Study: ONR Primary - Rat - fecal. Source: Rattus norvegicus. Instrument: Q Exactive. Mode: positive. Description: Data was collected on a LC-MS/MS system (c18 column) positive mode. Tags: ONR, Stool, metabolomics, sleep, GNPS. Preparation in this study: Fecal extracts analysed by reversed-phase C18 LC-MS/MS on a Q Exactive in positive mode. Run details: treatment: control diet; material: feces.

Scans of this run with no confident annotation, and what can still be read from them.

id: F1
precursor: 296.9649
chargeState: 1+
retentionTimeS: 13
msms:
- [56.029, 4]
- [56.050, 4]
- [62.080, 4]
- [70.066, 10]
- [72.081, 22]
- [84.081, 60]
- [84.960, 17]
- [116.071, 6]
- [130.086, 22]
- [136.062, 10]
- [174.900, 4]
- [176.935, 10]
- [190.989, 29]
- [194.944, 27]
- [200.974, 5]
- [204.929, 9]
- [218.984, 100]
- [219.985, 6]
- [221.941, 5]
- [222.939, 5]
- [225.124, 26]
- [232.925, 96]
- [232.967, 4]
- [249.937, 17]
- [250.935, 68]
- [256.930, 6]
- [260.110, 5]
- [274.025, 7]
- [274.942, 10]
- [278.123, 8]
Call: Likely inorganic or metal-containing ion. (p = 0.80)

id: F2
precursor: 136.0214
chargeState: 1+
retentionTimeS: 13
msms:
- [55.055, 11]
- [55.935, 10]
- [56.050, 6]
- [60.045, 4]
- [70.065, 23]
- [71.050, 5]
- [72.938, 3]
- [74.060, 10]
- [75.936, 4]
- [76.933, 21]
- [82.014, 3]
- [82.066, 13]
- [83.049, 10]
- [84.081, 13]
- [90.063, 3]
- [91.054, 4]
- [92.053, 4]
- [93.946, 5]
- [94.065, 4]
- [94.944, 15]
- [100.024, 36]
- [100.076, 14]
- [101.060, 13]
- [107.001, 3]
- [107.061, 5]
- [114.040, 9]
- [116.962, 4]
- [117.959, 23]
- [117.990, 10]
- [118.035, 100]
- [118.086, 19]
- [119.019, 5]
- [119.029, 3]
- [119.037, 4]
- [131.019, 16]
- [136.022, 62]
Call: Likely inorganic or metal-containing ion. This scan alone may not settle the call. (p = 0.78)

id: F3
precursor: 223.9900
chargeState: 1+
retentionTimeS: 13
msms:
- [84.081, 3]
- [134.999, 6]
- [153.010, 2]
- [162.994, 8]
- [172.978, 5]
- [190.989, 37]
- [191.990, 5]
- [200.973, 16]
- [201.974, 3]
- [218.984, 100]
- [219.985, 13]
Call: Likely metal adduct ion. (p = 0.58)

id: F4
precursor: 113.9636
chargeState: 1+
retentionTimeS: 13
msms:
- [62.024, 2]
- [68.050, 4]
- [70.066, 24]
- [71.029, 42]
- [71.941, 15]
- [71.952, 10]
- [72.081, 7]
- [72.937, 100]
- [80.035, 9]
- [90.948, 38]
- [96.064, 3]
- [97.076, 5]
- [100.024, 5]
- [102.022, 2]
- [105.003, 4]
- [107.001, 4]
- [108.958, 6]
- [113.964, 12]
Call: Probably not a sample metabolite as such: iron adduct ion, FeC2H4NO+. (p = 0.97)

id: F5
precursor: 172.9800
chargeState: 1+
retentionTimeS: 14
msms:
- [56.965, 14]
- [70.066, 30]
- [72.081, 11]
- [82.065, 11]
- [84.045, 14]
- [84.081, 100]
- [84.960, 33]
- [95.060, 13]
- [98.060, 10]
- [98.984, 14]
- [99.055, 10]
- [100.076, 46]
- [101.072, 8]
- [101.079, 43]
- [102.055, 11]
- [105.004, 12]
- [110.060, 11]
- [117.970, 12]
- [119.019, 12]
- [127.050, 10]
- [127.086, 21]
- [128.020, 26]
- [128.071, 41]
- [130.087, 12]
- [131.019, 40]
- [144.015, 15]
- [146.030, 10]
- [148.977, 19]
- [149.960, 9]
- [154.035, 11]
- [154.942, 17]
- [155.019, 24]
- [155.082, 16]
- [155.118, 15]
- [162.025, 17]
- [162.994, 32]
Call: No formula scored well. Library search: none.

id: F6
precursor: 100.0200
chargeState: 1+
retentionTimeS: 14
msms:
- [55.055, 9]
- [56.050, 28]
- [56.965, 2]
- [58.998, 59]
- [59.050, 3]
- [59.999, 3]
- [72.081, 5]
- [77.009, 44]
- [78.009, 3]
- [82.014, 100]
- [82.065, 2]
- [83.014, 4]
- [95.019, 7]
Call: No formula scored well. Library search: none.

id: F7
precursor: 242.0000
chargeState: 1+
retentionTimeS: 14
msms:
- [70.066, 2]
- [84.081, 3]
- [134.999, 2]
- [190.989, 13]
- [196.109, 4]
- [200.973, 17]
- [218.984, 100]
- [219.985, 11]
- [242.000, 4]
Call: Likely inorganic or metal-containing ion. (p = 0.80)

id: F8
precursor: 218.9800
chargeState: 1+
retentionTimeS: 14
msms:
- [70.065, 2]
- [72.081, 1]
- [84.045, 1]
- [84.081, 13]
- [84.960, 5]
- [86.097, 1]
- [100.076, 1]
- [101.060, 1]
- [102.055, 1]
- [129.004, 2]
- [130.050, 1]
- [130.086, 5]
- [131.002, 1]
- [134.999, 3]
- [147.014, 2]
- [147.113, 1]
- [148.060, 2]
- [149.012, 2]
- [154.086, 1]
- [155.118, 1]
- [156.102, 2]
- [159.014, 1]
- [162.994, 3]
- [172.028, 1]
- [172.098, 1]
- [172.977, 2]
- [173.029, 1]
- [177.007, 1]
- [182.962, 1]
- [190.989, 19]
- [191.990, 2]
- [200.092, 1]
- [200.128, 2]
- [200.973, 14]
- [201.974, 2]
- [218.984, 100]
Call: Likely inorganic or metal-containing ion. This scan alone may not settle the call. (p = 0.78)

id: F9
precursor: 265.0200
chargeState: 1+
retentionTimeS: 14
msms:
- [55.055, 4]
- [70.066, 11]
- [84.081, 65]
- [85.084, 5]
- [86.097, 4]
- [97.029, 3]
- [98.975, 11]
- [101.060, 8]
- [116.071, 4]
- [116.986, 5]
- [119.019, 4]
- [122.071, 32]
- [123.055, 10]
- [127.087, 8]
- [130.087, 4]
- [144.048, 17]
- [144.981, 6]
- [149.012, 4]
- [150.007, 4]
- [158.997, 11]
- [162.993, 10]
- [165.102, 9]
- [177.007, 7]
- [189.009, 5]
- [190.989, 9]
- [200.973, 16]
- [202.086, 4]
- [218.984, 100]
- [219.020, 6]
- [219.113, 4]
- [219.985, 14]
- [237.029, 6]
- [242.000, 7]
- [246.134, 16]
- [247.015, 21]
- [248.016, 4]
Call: No formula scored well. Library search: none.

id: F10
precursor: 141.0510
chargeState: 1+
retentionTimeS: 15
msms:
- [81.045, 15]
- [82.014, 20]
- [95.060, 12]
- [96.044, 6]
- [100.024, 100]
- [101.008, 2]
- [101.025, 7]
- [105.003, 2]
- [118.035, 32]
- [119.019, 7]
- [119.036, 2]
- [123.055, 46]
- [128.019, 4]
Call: Probably not a sample metabolite as such: magnesium adduct ion, MgC4H9N2O2+. This scan alone may not settle the call. (p = 0.75)

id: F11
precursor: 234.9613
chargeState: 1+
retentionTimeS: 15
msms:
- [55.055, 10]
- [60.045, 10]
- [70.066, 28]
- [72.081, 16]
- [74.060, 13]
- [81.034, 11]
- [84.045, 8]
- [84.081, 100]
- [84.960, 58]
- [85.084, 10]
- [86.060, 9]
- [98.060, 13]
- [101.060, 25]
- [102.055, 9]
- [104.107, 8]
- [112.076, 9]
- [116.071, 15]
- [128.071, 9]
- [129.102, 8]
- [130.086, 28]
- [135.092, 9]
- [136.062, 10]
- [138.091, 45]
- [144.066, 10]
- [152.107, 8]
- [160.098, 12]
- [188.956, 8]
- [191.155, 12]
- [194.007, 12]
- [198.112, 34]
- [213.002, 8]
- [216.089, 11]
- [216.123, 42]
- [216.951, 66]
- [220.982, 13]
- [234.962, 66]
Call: Likely inorganic or metal-containing ion. This scan alone may not settle the call. (p = 0.78)

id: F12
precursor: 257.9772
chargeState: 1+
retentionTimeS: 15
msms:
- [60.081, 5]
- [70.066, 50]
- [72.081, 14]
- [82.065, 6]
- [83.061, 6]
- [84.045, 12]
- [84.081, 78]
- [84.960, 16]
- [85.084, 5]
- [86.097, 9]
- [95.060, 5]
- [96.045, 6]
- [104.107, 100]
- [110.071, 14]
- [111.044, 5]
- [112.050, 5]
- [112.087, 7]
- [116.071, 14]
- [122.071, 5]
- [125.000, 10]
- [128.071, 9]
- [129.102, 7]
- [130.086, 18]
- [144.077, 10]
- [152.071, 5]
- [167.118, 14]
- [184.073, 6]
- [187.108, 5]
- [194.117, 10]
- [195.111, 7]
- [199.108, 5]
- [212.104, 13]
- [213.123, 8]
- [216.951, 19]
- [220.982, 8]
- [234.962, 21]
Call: Likely inorganic or metal-containing ion. This scan alone may not settle the call. (p = 0.78)

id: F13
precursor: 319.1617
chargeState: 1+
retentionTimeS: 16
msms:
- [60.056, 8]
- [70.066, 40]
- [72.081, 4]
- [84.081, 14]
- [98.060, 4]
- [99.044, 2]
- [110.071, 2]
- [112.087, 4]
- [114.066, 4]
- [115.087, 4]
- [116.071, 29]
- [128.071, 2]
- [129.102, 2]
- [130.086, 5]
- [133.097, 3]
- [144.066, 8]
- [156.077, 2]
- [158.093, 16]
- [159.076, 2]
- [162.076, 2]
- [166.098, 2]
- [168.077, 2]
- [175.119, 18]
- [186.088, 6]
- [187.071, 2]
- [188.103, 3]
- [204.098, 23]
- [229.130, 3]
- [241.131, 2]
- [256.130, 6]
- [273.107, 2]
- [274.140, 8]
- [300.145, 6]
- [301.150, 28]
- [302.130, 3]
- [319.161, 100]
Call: Likely formula C12H22N4O6 ([M+H]+, ion C12H23N4O6+). Likely class: Carboxylic acids and derivatives. (p = 0.85).
Structure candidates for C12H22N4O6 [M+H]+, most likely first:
  Imidazolone A, NC(CCCN=C1NC(=O)C(CC(O)C(O)CO)N1)C(=O)O, p=0.32
  NC1=NC(CC(O)C(O)CO)C(=O)N1CCCC(N)C(=O)O, p=0.09
  N=C1NC(=O)C(CC(O)C(O)CO)N1CCCC(N)C(=O)O, p=0.07
  CC1(O)NC(=NCCCC(N)C(=O)O)NC(C)(C(=O)O)C1O, p=0.04
  something else, p=0.48
Peak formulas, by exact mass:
  70.066 C4H8N+
  72.081 C4H10N+
  84.081 C5H10N+
  98.060 C5H8NO+
  99.044 C5H7O2+
  110.071 C5H8N3+
  112.087 C5H10N3+
  114.066 C4H8N3O+
  115.087 C5H11N2O+
  116.071 C5H10NO2+
  128.071 C6H10NO2+
  129.102 C6H13N2O+
  130.086 C6H12NO2+
  133.097 C5H13N2O2+
  144.066 C6H10NO3+
  156.077 C6H10N3O2+
  158.093 C6H12N3O2+
  159.076 C6H11N2O3+
  162.076 C6H12NO4+
  166.098 C8H12N3O+
  168.077 C7H10N3O2+
  175.119 C6H15N4O2+
  186.088 C7H12N3O3+
  187.071 C7H11N2O4+
  188.103 C7H14N3O3+
  204.098 C7H14N3O4+
  229.130 C9H17N4O3+
  241.131 C10H17N4O3+
  256.130 C11H18N3O4+
  274.140 C11H20N3O5+
  300.145 C12H20N4O5+•
  301.150 C12H21N4O5+
  319.161 C12H23N4O6+ precursor

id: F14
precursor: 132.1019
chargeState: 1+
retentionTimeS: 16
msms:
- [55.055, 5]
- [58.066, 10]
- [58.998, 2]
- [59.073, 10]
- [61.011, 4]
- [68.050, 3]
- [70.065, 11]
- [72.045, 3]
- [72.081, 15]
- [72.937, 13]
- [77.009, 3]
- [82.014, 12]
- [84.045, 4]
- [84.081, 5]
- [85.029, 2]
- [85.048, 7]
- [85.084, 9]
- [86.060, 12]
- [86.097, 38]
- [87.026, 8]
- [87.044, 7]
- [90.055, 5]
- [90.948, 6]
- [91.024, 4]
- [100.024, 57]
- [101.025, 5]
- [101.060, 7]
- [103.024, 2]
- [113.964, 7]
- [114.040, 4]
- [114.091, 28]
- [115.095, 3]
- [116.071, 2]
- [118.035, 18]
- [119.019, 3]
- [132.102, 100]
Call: Likely formula C6H13NO2 ([M+H]+, ion C6H14NO2+). (p = 0.90).
Structure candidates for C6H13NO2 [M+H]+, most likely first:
  4-(2-Hydroxyethyl)morpholine, OCCN1CCOCC1, p=0.10
  something else, p=0.90
Peak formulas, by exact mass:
  55.055 C4H7+
  58.066 C3H8N+
  68.050 C4H6N+
  70.065 C4H8N+
  72.045 C3H6NO+
  72.081 C4H10N+
  84.045 C4H6NO+
  84.081 C5H10N+
  86.060 C4H8NO+
  86.097 C5H12N+
  87.044 C4H7O2+
  90.055 C3H8NO2+
  101.060 C5H9O2+
  114.091 C6H12NO+
  132.102 C6H14NO2+ precursor

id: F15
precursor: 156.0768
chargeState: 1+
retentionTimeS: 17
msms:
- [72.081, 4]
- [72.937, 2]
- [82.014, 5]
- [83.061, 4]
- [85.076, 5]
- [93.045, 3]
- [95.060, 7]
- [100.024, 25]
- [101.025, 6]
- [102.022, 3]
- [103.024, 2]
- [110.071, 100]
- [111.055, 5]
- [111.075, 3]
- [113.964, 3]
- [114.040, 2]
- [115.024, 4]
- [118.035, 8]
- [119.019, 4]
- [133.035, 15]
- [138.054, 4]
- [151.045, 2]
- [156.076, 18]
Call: Likely formula C6H9N3O2 ([M+H]+, ion C6H10N3O2+). This scan alone may not settle the call. (p = 0.84).
Structure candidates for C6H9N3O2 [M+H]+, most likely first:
  histidine, NC(Cc1c[nH]cn1)C(=O)O, p=0.32
  3-Imidazolyl-alanine, NC(Cc1ncc[nH]1)C(=O)O, p=0.03
  something else, p=0.65
Peak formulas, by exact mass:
  83.061 C4H7N2+
  85.076 C4H9N2+
  95.060 C5H7N2+
  110.071 C5H8N3+
  111.055 C5H7N2O+
  156.076 C6H10N3O2+ precursor

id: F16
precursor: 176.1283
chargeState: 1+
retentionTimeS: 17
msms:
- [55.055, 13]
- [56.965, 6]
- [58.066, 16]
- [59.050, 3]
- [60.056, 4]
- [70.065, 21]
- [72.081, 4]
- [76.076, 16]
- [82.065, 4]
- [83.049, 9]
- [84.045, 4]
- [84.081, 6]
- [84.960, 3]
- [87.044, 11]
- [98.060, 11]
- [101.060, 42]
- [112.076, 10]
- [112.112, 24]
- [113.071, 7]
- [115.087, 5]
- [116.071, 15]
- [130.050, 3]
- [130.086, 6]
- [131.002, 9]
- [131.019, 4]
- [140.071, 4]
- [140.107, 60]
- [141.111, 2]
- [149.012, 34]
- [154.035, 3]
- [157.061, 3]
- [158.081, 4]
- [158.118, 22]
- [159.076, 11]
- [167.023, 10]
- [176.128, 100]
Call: Tentatively 5-(2-hydroxypropylamino)pentanoic acid, CC(O)CNCCCCC(=O)O (C8H17NO3, [M+H]+). (p = 0.61).
Structure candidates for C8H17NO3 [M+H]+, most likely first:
  5-(2-hydroxypropylamino)pentanoic acid, CC(O)CNCCCCC(=O)O, p=0.61
  5-(3-hydroxypropylamino)pentanoic acid, O=C(O)CCCCNCCCO, p=0.09
  something else, p=0.30
Peak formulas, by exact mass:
  55.055 C4H7+
  58.066 C3H8N+
  59.050 C3H7O+
  70.065 C4H8N+
  72.081 C4H10N+
  76.076 C3H10NO+
  82.065 C5H8N+
  83.049 C5H7O+
  84.045 C4H6NO+
  84.081 C5H10N+
  87.044 C4H7O2+
  98.060 C5H8NO+
  101.060 C5H9O2+
  112.076 C6H10NO+
  112.112 C7H14N+
  116.071 C5H10NO2+
  130.086 C6H12NO2+
  140.107 C8H14NO+
  158.118 C8H16NO2+
  176.128 C8H18NO3+ precursor
